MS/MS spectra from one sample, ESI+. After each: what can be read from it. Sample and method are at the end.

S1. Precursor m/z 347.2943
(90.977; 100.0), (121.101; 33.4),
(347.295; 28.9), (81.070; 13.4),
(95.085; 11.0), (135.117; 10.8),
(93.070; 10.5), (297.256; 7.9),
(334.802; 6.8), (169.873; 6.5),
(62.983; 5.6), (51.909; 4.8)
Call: Tentative composition C23H39O2+. Retention 546 s.

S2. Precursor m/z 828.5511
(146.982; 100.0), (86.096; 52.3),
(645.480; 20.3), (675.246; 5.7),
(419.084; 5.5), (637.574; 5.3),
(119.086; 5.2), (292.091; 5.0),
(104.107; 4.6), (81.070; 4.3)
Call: Likely formula C46H80NO8P ([M+Na]+, ion C46H80NNaO8P+). Likely class: Glycerophospholipids. Estimated probability 0.83. Retention 533 s.
Assigned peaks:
- 292.091 C9H20NNaO6P+
- 146.982 C2H5NaO4P+
- 119.086 C9H11+
- 104.107 C5H14NO+
- 86.096 C5H12N+
- 81.070 C6H9+

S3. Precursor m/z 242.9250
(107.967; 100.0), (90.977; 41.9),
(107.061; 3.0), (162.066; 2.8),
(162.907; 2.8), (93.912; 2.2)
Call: Likely inorganic or metal-containing ion. A better scan would help confirm this. Estimated probability 0.78. Retention 565 s.

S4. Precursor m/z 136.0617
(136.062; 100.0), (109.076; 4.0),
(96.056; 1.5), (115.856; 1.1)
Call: Composition C5H6N5+; not identified further. Retention 552 s.

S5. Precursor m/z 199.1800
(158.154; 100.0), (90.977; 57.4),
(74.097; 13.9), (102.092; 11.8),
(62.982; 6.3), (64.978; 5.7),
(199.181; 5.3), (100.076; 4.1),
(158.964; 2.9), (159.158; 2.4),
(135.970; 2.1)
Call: Tentative composition C11H23N2O+. Estimated probability 0.89. Retention 537 s.
Assigned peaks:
- 199.181 C11H23N2O+ (precursor)
- 158.154 C9H20NO+ (C2H3N lost)
- 102.092 C5H12NO+ (C6H11N lost)
- 100.076 C5H10NO+ (C6H13N lost)
- 74.097 C4H12N+

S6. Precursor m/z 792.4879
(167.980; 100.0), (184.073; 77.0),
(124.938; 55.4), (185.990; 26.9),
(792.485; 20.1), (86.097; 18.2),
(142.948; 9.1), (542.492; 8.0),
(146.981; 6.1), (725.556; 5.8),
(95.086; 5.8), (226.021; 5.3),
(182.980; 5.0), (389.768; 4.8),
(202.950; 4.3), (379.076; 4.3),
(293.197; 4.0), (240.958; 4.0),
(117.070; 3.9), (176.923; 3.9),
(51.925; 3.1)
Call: By mass alone: 95.086 C7H11+, 86.097 C5H12N+. Retention 545 s.

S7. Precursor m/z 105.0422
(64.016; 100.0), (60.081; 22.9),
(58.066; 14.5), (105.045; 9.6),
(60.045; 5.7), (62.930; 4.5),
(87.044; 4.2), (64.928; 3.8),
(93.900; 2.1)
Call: By mass alone: 60.045 C2H6NO+. Retention 553 s.

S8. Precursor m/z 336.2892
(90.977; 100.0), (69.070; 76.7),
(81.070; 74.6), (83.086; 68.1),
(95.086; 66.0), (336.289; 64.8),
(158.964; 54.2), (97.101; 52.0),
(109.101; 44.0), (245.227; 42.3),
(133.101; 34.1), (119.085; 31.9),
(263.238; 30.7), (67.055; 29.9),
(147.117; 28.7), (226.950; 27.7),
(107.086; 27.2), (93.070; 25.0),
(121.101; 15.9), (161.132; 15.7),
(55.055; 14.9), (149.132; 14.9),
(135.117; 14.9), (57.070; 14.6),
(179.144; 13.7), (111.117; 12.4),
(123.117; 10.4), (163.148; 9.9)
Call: Composition C21H38NO2+; not identified further. Estimated probability 0.96. Retention 530 s.
Assigned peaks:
- 336.289 C21H38NO2+ (precursor)
- 263.238 C18H31O+ (C3H7NO lost)
- 245.227 C18H29+ (C3H9NO2 lost)
- 179.144 C12H19O+
- 163.148 C12H19+
- 161.132 C12H17+
- 149.132 C11H17+
- 147.117 C11H15+
- 135.117 C10H15+
- 133.101 C10H13+
- 123.117 C9H15+
- 121.101 C9H13+
- 119.085 C9H11+
- 111.117 C8H15+
- 109.101 C8H13+
- 107.086 C8H11+
- 97.101 C7H13+
- 95.086 C7H11+
- 93.070 C7H9+
- 83.086 C6H11+
- 81.070 C6H9+
- 69.070 C5H9+
- 67.055 C5H7+
- 57.070 C4H9+
- 55.055 C4H7+

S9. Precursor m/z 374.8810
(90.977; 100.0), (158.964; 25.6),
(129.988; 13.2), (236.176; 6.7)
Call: Likely inorganic or metal-containing ion. Estimated probability 0.65. Retention 555 s.
